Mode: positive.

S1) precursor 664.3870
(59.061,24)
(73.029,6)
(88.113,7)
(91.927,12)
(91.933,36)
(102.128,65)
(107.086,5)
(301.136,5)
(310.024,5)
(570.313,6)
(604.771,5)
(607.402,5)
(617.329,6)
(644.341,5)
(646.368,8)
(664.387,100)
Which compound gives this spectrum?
Low-mass fragments fit 107.086 C8H11+, 102.128 C6H16N+, 88.113 C5H14N+, 73.029 C3H5O2+, 59.061 C2H7N2+. tR 8.6 min.

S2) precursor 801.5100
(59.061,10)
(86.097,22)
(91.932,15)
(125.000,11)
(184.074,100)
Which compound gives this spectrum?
Low-mass fragments fit 86.097 C5H12N+, 59.061 C2H7N2+. tR 8.6 min.

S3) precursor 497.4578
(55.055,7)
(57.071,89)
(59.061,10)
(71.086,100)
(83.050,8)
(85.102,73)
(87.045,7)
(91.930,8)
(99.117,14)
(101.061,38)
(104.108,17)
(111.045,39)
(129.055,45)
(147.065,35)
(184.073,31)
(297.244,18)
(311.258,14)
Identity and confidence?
Low-mass fragments fit 104.108 C5H14NO+, 99.117 C7H15+, 87.045 C4H7O2+, 85.102 C6H13+, 71.086 C5H11+, 59.061 C2H7N2+, 57.071 C4H9+, 55.055 C4H7+. tR 9.0 min.

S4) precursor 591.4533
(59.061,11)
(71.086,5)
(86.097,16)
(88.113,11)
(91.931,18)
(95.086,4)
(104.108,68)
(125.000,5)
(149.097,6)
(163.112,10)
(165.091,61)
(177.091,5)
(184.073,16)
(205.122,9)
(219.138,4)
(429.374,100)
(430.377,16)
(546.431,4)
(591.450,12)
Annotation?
Low-mass fragments fit 104.108 C5H14NO+, 88.113 C5H14N+, 86.097 C5H12N+, 59.061 C2H7N2+. tR 9.4 min.

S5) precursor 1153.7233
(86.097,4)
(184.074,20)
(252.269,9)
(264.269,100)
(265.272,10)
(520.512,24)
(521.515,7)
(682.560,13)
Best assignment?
[M+H]+ of C57H104N2O21; a weak lead is GM3 d18:1/16:0, CCCCCCCCCCCCCC=CC(O)C(COC1OC(CO)C(OC2OC(CO)C(O)C(OC3(C(=O)O)CC(O)C(NC(C)=O)C(C(O)C(O)CO)O3)C2O)C(O)C1O)NC(=O)CCCCCCCCCCCCCCC or something close to it. Likely class: Sphingolipids. tR 9.5 min.
Possible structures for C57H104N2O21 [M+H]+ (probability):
- GM3 d18:1/16:0, CCCCCCCCCCCCCC=CC(O)C(COC1OC(CO)C(OC2OC(CO)C(O)C(OC3(C(=O)O)CC(O)C(NC(C)=O)C(C(O)C(O)CO)O3)C2O)C(O)C1O)NC(=O)CCCCCCCCCCCCCCC (65%)
- other (35%)
Peak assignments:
- 86.097: C5H12N+
- 252.269: C17H34N+
- 264.269: C18H34N+

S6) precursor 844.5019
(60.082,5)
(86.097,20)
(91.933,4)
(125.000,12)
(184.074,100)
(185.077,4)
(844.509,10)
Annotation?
Low-mass fragments fit 86.097 C5H12N+, 60.082 C3H10N+. tR 9.9 min.

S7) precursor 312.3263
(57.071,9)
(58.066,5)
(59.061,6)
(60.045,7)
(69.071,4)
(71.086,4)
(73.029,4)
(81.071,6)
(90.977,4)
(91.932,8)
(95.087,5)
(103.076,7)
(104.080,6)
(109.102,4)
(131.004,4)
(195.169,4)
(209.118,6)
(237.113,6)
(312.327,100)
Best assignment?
Tentative composition C20H42NO+. tR 9.9 min.

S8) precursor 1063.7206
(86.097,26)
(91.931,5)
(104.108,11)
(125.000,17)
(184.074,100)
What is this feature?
Low-mass fragments fit 104.108 C5H14NO+, 86.097 C5H12N+. tR 10.2 min.

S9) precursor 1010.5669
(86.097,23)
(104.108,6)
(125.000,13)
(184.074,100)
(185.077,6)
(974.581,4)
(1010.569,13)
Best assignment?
Low-mass fragments fit 104.108 C5H14NO+, 86.097 C5H12N+. tR 10.5 min.

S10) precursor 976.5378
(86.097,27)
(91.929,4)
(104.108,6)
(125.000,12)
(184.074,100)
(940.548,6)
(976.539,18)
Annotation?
Low-mass fragments fit 104.108 C5H14NO+, 86.097 C5H12N+. tR 10.7 min.

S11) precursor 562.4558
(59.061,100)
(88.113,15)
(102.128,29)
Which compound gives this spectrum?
Low-mass fragments fit 102.128 C6H16N+, 88.113 C5H14N+, 59.061 C2H7N2+. tR 10.7 min.

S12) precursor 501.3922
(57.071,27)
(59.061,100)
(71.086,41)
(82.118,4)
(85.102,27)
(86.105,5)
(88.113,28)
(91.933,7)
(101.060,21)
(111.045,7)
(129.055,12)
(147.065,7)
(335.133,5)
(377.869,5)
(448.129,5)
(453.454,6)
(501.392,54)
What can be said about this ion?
Low-mass fragments fit 88.113 C5H14N+, 85.102 C6H13+, 71.086 C5H11+, 59.061 C2H7N2+, 57.071 C4H9+. Tentative formulas, best first: C27H53N2O6+ (74% of fragment height). tR 11.5 min.

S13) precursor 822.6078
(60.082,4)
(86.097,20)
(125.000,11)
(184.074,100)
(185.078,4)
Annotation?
Low-mass fragments fit 86.097 C5H12N+. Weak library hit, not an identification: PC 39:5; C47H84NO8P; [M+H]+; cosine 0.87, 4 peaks. tR 11.9 min.

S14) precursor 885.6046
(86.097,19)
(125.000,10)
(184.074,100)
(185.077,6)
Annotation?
Tentative composition C48H87NO11P+. The selected precursor is its M+1 isotope peak. tR 12.6 min.

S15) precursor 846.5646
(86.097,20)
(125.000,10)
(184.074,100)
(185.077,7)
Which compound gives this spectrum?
Tentatively the lipid PC 40:7;O2 (C48H82NO10P, [M+H-H2O]+). tR 12.8 min.
Peak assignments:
- 86.097: C5H12N+
- 125.000: C2H6O4P+

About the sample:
Source: Homo sapiens
Mass spectrometer: Q-Exactive
Preparation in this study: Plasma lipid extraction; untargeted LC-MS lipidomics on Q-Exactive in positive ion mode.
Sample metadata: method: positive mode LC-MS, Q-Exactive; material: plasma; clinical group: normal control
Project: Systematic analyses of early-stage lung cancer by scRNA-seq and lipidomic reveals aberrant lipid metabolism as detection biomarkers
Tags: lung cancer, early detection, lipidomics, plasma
